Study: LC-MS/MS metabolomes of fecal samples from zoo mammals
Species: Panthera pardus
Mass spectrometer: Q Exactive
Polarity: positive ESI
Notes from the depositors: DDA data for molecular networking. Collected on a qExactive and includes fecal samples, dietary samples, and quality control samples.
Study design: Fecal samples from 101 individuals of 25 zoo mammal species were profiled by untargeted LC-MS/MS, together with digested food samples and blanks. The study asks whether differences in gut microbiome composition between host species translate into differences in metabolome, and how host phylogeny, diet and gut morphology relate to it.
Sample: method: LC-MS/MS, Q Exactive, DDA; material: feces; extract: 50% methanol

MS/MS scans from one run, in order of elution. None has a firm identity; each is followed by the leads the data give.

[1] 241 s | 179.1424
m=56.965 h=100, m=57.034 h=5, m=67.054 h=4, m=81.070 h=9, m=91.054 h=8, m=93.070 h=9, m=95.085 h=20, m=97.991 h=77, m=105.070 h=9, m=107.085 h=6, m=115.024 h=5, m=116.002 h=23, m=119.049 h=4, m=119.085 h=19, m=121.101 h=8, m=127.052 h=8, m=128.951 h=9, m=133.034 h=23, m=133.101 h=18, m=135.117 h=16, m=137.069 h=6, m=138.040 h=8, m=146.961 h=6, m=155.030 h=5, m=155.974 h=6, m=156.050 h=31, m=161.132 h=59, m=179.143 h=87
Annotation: Composition C12H19O+; not identified further. Some main peaks are unassigned, so the spectrum may be mixed.

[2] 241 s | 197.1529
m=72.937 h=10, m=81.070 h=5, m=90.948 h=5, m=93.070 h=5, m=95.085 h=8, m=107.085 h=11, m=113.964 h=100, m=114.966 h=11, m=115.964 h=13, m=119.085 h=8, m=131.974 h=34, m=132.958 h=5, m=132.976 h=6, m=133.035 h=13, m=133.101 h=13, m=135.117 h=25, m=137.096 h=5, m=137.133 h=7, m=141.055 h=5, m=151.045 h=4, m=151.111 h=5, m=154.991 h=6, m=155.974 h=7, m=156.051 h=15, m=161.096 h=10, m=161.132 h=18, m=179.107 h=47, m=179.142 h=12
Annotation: Composition C12H21O2+; not identified further. A better scan would help confirm this. Some main peaks are unassigned, so the spectrum may be mixed.

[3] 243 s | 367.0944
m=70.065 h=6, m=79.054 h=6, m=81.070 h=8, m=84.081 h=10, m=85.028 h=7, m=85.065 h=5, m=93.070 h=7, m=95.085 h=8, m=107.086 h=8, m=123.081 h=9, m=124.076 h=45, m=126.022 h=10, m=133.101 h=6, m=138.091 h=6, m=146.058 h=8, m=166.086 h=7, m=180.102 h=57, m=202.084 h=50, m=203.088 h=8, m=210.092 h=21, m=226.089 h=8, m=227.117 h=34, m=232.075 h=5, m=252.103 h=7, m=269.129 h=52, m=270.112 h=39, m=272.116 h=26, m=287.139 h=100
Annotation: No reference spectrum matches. Formula candidates: C16H19N2O6S+ 0.80. The first would be C16H18N2O6S as [M+H]+. Assuming C16H19N2O6S+: fragment formulas: 287.139 C16H19N2O3+, 270.112 C16H16NO3+, 269.129 C16H17N2O2+, 227.117 C14H15N2O+, 226.089 C11H16NO2S+, 210.092 C14H12NO+, 180.102 C10H14NO2+, 166.086 C9H12NO2+, 138.091 C8H12NO+, 133.101 C10H13+, 126.022 C2H8NO3S+, 124.076 C7H10NO+, 123.081 C8H11O+, 107.086 C8H11+, 95.085 C7H11+, 93.070 C7H9+, 85.065 C5H9O+, 85.028 C4H5O2+, 84.081 C5H10N+, 81.070 C6H9+, 79.054 C6H7+, 70.065 C4H8N+. Mass differences fit SO3 to 287.139.

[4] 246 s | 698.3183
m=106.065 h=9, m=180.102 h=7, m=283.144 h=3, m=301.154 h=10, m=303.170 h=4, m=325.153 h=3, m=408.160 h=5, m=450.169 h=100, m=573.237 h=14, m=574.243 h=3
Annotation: Ion C35H48N5O8S+, likely [M+H]+ of C35H47N5O8S; structure open. Estimated probability 0.71.
Possible structures for C35H47N5O8S [M+H]+ (probability): C=CC1=C(C)C(Cc2[nH]c(Cc3[nH]c(CC4NC(=O)C(CC)=C4C)c(C)c3CCC(=O)O)c(CCC(=O)NCCS(=O)(=O)O)c2C)NC1=O (in silico) 0.15; none of these 0.85
Fragment ions: 573.237 C28H37N4O7S+; 450.169 C21H28N3O6S+; 180.102 C10H14NO2+; 106.065 C7H8N+

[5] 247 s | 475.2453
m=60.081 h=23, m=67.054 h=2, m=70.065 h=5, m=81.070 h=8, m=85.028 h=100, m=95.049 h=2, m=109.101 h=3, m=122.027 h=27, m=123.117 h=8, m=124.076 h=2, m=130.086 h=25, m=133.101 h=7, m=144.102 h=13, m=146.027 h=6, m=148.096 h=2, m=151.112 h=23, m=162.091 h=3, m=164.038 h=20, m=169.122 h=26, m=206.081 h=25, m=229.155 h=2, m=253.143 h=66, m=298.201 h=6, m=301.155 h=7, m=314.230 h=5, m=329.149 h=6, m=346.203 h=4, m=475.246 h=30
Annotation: Ion C22H39N2O7S+, likely [M+H]+ of C22H38N2O7S; structure open. Estimated probability 0.77.
Possible structures for C22H38N2O7S [M+H]+ (probability): CCCCCC=CC(CC(=O)OC(CC(=O)[O-])C[N+](C)(C)C)SCC(NC(C)=O)C(=O)O (in silico) 0.15; none of these 0.85
Fragment ions: 475.246 precursor; 298.201 C16H28NO4+; 253.143 C14H21O4+; 206.081 C11H12NO3+; 169.122 C10H17O2+; 164.038 C5H10NO3S+; 151.112 C10H15O+; 146.027 C5H8NO2S+; 144.102 C7H14NO2+; 133.101 C10H13+; 130.086 C6H12NO2+; 123.117 C9H15+; 122.027 C3H8NO2S+; 85.028 C4H5O2+; 81.070 C6H9+; 70.065 C4H8N+; 60.081 C3H10N+

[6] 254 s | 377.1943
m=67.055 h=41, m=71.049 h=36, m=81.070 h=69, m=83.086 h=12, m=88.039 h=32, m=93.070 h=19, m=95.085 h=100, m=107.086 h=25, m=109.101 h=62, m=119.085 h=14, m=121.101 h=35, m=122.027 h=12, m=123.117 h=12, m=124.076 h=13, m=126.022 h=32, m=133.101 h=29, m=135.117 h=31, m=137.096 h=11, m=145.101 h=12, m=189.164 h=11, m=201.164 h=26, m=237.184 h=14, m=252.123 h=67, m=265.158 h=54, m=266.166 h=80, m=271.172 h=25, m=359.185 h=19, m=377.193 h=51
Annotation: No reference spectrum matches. No confident formula. Mass differences fit H2O to 359.185, C6H8O6 to 201.164. Small ions: 145.101 C11H13+, 137.096 C9H13O+, 135.117 C10H15+, 133.101 C10H13+, 124.076 C7H10NO+, 123.117 C9H15+, 121.101 C9H13+, 119.085 C9H11+, 109.101 C8H13+, 107.086 C8H11+, 95.085 C7H11+, 93.070 C7H9+, 88.039 C3H6NO2+, 83.086 C6H11+, 81.070 C6H9+, 71.049 C4H7O+, 67.055 C5H7+.

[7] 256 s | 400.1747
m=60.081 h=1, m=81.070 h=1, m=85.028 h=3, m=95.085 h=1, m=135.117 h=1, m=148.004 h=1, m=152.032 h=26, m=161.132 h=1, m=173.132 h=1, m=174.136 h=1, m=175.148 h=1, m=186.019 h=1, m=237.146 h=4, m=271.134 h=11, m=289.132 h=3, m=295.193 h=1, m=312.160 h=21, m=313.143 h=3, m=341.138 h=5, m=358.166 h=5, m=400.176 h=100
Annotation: Ion C17H31NNaO6S+, likely [M+Na]+ of C17H31NO6S; structure open. This ion alone may not settle the call. Estimated probability 0.73.
Fragment ions: 400.176 precursor; 358.166 C15H29NNaO5S+; 341.138 C15H26NaO5S+; 312.160 C14H27NNaO3S+; 271.134 C12H24NaO3S+; 237.146 C12H22NaO3+; 175.148 C13H19+; 152.032 C5H7NNaO3+; 85.028 C4H5O2+; 81.070 C6H9+; 60.081 C3H10N+

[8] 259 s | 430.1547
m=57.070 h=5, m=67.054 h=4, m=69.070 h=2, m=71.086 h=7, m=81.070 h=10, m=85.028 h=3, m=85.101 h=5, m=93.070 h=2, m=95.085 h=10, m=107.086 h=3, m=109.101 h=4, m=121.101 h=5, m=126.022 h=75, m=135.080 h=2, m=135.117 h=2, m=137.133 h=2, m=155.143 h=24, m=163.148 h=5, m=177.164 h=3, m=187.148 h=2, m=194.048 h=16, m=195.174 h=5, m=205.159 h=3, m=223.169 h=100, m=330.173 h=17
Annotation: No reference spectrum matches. Formula candidates: C19H29ClN3O4S+ 0.13. Small ions: 155.143 C10H19O+, 121.101 C9H13+, 95.085 C7H11+, 85.101 C6H13+, 81.070 C6H9+, 71.086 C5H11+.

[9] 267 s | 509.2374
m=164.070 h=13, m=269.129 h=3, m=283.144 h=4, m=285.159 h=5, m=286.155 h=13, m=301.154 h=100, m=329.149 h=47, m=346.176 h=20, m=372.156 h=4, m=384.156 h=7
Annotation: Ion C27H33N4O6+, likely [M+H]+ of C27H32N4O6; structure open. Estimated probability 0.81.
Possible structures for C27H32N4O6 [M+H]+ (probability): CCC1(C(=O)OC)NC(CN(C)C(=O)Nc2ccc(OC)cc2)C2C(=O)N(Cc3ccccc3)C(=O)C21 0.29; C=CCN1C(=O)NC(c2ccc(OC)cc2)C(C(=O)OCC)=C1CN1CCN(C(=O)c2ccco2)CC1 0.15; none of these 0.56
Fragment ions: 372.156 C19H22N3O5+; 346.176 C18H24N3O4+; 329.149 C18H21N2O4+; 301.154 C17H21N2O3+; 286.155 C16H20N3O2+; 285.159 C17H21N2O2+; 164.070 C9H10NO2+

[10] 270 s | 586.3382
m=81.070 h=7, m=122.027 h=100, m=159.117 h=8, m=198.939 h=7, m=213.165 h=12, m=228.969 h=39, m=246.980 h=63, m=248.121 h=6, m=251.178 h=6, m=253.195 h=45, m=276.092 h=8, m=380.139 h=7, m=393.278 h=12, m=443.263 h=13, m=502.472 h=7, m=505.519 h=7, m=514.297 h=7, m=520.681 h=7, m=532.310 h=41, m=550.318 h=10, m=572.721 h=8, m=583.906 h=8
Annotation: Tentative composition C30H52NO8S+. Estimated probability 0.81.
Fragment ions: 550.318 C30H48NO6S+; 532.310 C30H46NO5S+; 514.297 C30H44NO4S+; 443.263 C23H39O8+; 393.278 C27H37O2+; 380.139 C15H26NO8S+; 253.195 C19H25+; 213.165 C16H21+; 159.117 C12H15+; 122.027 C3H8NO2S+; 81.070 C6H9+

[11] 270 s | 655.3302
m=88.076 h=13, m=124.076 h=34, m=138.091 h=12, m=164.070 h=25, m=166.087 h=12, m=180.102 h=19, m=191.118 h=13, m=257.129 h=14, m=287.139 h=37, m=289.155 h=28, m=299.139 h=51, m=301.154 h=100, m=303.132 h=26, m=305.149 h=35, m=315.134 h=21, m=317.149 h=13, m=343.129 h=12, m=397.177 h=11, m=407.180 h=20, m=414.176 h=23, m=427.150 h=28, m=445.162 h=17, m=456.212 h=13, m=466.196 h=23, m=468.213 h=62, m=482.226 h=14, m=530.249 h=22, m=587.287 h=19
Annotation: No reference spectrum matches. No confident formula. Small ions: 138.091 C8H12NO+, 124.076 C7H10NO+, 88.076 C4H10NO+.

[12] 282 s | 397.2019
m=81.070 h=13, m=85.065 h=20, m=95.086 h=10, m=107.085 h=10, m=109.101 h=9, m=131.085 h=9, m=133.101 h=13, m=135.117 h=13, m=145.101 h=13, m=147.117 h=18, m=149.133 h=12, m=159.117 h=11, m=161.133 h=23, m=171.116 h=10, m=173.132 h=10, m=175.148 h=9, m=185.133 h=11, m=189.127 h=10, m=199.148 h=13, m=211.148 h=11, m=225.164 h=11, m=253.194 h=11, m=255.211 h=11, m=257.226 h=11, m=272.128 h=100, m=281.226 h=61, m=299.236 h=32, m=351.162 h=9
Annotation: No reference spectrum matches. No confident formula. Small ions: 173.132 C13H17+, 171.116 C13H15+, 161.133 C12H17+, 159.117 C12H15+, 149.133 C11H17+, 147.117 C11H15+, 145.101 C11H13+, 135.117 C10H15+, 133.101 C10H13+, 131.085 C10H11+, 109.101 C8H13+, 107.085 C8H11+, 95.086 C7H11+, 85.065 C5H9O+, 81.070 C6H9+.

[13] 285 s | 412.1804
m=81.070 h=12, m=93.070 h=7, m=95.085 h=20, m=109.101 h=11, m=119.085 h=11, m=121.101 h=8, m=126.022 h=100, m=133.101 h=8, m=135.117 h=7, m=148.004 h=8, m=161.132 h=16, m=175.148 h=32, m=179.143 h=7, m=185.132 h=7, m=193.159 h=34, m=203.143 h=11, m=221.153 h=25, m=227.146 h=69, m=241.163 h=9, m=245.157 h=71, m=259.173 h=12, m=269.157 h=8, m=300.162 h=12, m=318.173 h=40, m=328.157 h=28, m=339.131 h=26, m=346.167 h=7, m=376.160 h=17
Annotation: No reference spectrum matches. Formula candidates: C17H34NO6S2+ 0.08. Mass differences fit 2 H2O to 376.160. Small ions: 161.132 C12H17+, 135.117 C10H15+, 133.101 C10H13+, 121.101 C9H13+, 119.085 C9H11+, 109.101 C8H13+, 95.085 C7H11+, 93.070 C7H9+, 81.070 C6H9+.

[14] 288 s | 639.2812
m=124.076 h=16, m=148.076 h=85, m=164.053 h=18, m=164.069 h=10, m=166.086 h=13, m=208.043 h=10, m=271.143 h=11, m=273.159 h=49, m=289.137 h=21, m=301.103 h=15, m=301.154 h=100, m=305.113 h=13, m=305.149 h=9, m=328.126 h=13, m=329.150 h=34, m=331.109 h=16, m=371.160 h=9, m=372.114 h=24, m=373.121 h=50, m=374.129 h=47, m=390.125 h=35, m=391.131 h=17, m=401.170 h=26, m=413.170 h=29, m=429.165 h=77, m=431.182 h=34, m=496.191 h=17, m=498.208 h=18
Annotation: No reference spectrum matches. No confident formula. Small ions: 166.086 C9H12NO2+, 124.076 C7H10NO+.

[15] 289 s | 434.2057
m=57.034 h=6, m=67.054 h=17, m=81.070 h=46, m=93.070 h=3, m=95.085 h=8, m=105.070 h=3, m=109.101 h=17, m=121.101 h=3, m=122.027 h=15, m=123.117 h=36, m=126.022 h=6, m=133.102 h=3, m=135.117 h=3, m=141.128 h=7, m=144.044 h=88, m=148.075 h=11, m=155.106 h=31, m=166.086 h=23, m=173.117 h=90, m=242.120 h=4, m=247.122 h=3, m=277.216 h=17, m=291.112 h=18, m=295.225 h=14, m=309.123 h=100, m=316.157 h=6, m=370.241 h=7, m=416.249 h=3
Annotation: Tentative composition C25H28N3O4+. Estimated probability 0.50.
Fragment ions: 309.123 C18H17N2O3+; 291.112 C18H15N2O2+; 173.117 C9H17O3+; 166.086 C9H12NO2+; 155.106 C9H15O2+; 148.075 C9H10NO+; 144.044 C9H6NO+; 141.128 C9H17O+; 123.117 C9H15+; 109.101 C8H13+; 95.085 C7H11+; 81.070 C6H9+; 67.054 C5H7+; 57.034 C3H5O+

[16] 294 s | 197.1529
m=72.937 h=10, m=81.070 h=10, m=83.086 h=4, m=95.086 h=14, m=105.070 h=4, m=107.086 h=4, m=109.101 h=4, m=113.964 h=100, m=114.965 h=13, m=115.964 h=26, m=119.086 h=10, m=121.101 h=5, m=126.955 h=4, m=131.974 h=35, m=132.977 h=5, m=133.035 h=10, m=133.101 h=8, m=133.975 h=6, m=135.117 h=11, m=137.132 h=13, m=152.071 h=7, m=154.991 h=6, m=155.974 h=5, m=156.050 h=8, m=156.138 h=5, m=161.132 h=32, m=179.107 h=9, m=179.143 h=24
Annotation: Composition C12H21O2+; not identified further. Some main peaks are unassigned, so the spectrum may be mixed.

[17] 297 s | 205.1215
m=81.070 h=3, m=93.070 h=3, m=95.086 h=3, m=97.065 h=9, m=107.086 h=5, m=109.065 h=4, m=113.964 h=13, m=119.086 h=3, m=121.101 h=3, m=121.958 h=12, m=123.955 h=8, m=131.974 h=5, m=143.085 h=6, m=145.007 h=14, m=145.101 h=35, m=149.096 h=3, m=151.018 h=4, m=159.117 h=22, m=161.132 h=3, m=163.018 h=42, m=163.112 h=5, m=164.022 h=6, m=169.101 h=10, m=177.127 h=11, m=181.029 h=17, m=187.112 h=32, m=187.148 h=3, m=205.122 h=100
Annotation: Composition C13H17O2+; not identified further. Estimated probability 0.99.
Fragment ions: 205.122 precursor; 187.112 C13H15O+; 177.127 C12H17O+; 169.101 C13H13+; 163.112 C11H15O+; 161.132 C12H17+; 159.117 C12H15+; 149.096 C10H13O+; 145.101 C11H13+; 143.085 C11H11+; 121.101 C9H13+; 119.086 C9H11+; 109.065 C7H9O+; 107.086 C8H11+; 97.065 C6H9O+; 95.086 C7H11+; 93.070 C7H9+; 81.070 C6H9+

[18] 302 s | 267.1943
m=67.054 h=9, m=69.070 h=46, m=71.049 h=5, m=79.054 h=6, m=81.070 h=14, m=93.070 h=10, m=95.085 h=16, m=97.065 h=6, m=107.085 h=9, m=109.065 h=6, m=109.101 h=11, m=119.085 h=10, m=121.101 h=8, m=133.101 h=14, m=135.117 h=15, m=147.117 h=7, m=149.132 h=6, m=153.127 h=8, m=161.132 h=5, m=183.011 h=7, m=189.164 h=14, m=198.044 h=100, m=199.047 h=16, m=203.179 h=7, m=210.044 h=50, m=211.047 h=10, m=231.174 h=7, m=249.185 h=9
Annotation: Tentative composition C16H27O3+. Some main peaks are unassigned, so the spectrum may be mixed.

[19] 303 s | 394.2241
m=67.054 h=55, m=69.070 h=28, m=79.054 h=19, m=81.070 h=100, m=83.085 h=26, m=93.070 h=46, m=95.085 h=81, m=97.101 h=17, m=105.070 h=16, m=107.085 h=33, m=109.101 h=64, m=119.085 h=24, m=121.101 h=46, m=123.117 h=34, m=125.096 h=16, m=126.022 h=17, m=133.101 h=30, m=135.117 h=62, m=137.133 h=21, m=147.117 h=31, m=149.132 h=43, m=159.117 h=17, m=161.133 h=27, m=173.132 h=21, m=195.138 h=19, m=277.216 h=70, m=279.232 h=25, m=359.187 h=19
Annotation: Ion C18H36NO6S+, likely [M+NH4]+ of C18H32O6S; structure open. Class: Fatty Acyls. Estimated probability 0.90.
Fragment ions: 359.187 C18H31O5S+; 195.138 C12H19O2+; 173.132 C13H17+; 161.133 C12H17+; 159.117 C12H15+; 149.132 C11H17+; 147.117 C11H15+; 137.133 C10H17+; 135.117 C10H15+; 133.101 C10H13+; 125.096 C8H13O+; 123.117 C9H15+; 121.101 C9H13+; 119.085 C9H11+; 109.101 C8H13+; 107.085 C8H11+; 105.070 C8H9+; 97.101 C7H13+; 95.085 C7H11+; 93.070 C7H9+; 83.085 C6H11+; 81.070 C6H9+; 79.054 C6H7+; 69.070 C5H9+; 67.054 C5H7+
